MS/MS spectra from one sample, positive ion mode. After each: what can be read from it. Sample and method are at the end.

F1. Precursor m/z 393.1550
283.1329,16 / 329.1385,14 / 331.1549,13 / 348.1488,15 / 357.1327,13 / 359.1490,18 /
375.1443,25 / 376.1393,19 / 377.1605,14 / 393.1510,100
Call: Likely metal adduct ion. Estimated probability 0.64. RT = 282 s

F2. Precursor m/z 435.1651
149.0236,38 C8H5O3+ / 267.1385,19 C18H19O2+ / 325.1443,12 C20H21O4+ / 353.1385,10 C21H21O5+ / 355.1545,11 C21H23O5+ / 371.1504,11 C21H23O6+ /
399.1464,21 C22H23O7+ / 417.1585,32 / 418.1524,24 / 435.1676,100 C22H27O9+ precursor
Call: Ion formula probably C22H27O9+. A better scan would help confirm this. Estimated probability 0.71. RT = 279 s

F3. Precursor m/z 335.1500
80.0546,23 / 89.0598,96 C4H9O2+ / 133.0861,54 C6H13O3+ / 177.1124,15 C8H17O4+ / 183.1172,13 C14H15+ / 229.1229,14 C15H17O2+ /
289.1461,17 / 317.1420,19 / 318.1378,20 / 335.1502,100 C18H23O6+ precursor
Call: Ion C18H23O6+, likely [M+H]+ of C18H22O6; structure open. A better scan would help confirm this. Estimated probability 0.83. RT = 280 s

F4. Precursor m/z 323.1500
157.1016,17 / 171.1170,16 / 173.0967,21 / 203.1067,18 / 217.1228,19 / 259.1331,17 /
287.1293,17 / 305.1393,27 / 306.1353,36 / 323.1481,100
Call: Probably not a sample metabolite as such: calcium adduct ion, CaC14H28O4Na+. Estimated probability 0.58. RT = 280 s

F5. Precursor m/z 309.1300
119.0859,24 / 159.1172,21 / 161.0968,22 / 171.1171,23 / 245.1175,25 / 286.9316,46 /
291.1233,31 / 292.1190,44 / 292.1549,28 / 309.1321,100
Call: By mass alone: 171.1171 C13H15+, 159.1172 C12H15+, 119.0859 C9H11+. RT = 281 s

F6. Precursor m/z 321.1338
119.0858,16 C9H11+ / 151.0755,31 C9H11O2+ / 159.1167,15 C12H15+ / 171.1168,15 C13H15+ / 229.1233,18 C15H17O2+ / 277.1541,16 /
303.1261,22 / 304.1189,16 / 304.1564,26 / 321.1337,100 C17H21O6+ precursor
Call: Ion C17H21O6+, likely [M+H]+ of C17H20O6; structure open. Estimated probability 0.84. RT = 282 s.
Ranked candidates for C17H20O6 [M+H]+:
- PR toxin, CC(=O)OC1C2OC2C2=CC(=O)C3(CC2(C)C1C)OC3(C)C=O, p=0.26
- other, p=0.74

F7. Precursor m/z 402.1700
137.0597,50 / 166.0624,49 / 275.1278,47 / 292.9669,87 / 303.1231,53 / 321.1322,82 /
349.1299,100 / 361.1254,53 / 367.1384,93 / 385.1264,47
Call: Unassigned. RT = 284 s

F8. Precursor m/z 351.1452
161.0963,16 C11H13O+ / 241.1222,20 C16H17O2+ / 245.1172,21 C15H17O3+ / 287.1280,24 C17H19O4+ / 305.1382,29 C17H21O5+ / 315.1234,21 C18H19O5+ /
333.1323,26 C18H21O6+ / 334.1331,27 / 334.1616,24 / 351.1425,100 C18H23O7+ precursor
Call: Ion C18H23O7+, likely [M+H]+ of C18H22O7; structure open. A better scan would help confirm this. Estimated probability 0.78. RT = 285 s.
Ranked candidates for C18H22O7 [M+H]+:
- CCc1oc(=O)cc2c1CC1OC(=O)C3(C)C(O)C(O)C(O)C2(C)C13, p=0.12
- CC(O)C1OC(=O)C=C2C3(C)C(O)CCC4(C)C(=O)OC(C43)C3OC213, p=0.05
- other, p=0.83

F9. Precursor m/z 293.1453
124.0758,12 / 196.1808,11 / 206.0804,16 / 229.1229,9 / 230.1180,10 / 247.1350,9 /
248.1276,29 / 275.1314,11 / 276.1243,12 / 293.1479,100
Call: No annotation. RT = 278 s

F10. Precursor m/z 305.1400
95.0493,7 C6H7O+ / 157.1010,6 C12H13+ / 185.0957,7 C13H13O+ / 189.0914,7 C12H13O2+ / 199.1118,14 C14H15O+ / 241.1228,6 C16H17O2+ /
259.1335,18 C16H19O3+ / 288.1254,7 / 288.1604,8 / 305.1381,100 C17H21O5+ precursor
Call: Ion formula probably C17H21O5+. Estimated probability 0.74. RT = 279 s

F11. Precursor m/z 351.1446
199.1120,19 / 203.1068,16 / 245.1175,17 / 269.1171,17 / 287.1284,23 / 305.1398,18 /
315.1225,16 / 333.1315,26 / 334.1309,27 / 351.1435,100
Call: Probably not a sample metabolite as such: calcium adduct ion, CaC15H25N3O4+. Estimated probability 0.56. RT = 277 s

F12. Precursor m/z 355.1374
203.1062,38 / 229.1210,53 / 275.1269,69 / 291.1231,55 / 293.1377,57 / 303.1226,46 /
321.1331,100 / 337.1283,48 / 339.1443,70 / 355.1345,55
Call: Probably not a sample metabolite as such: calcium adduct ion, CaC14H28O6Na+. Estimated probability 0.67. RT = 278 s

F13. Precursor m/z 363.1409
135.0806,12 C9H11O+ / 271.1334,11 C17H19O3+ / 299.1288,13 C18H19O4+ / 300.1252,12 / 317.1395,14 C18H21O5+ / 318.1363,13 /
345.1360,19 / 346.1272,20 / 346.1674,16 / 363.1425,100 C19H23O7+ precursor
Call: Ion C19H23O7+, likely [M+H]+ of C19H22O7; structure open. A better scan would help confirm this. Estimated probability 0.78. RT = 282 s.
Ranked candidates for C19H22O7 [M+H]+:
- Nagilactone C, CC(C)c1oc(=O)cc2c1C(O)C1OC(=O)C3(C)C(O)C4OC4C2(C)C13, p=0.25
- Diosbulbin C, CC12CC(c3ccoc3)OC13CC(OC3=O)C1C(C(=O)O)CC(O)CC12, p=0.08
- CC(CO)C1OC(=O)C=C2C3(C)CC4OC4C4(C)C(=O)OC(C34)C3OC213, p=0.05
- C=C(C)C1CC2OC(=O)C34OC5OC(=O)CC51C23C(O)C1OCC(C)C14, p=0.03
- other, p=0.59

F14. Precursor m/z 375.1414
107.0857,5 C8H11+ / 109.0651,5 C7H9O+ / 119.0856,6 C9H11+ / 329.1417,5 / 335.1479,5 / 341.1245,12 /
357.1349,9 C20H21O6+ / 357.1760,5 / 358.1703,5 / 375.1422,100 C20H23O7+ precursor
Call: Ion formula probably C20H23O7+. A better scan would help confirm this. Estimated probability 0.67. RT = 279 s

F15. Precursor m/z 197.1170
91.0544,16 C7H7+ / 93.0700,11 C7H9+ / 107.0856,37 C8H11+ / 133.1013,41 C10H13+ / 135.1169,55 C10H15+ / 161.0963,31 C11H13O+ /
174.9852,59 / 179.1068,100 C11H15O2+ / 180.1105,17 / 197.1174,74 C11H17O3+ precursor
Call: [M+H]+ of C11H16O3, probably Loliolide, CC1(C)CC(O)CC2(C)OC(=O)C=C12. Estimated probability 0.83. RT = 276 s.
Ranked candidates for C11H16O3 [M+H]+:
- Loliolide, CC1(C)CC(O)CC2(C)OC(=O)C=C12, p=0.83
- other, p=0.17

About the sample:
Source given for the study: environmental samples
Acquired on: Q Exactive
Preparation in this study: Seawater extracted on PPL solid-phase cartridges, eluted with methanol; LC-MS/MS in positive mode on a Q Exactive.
Method: positive mode
Extract: PPL solid-phase extraction
Material: seawater dissolved organic matter
Data set: Marine DOM Hawaii K-Bay Survey
MassIVE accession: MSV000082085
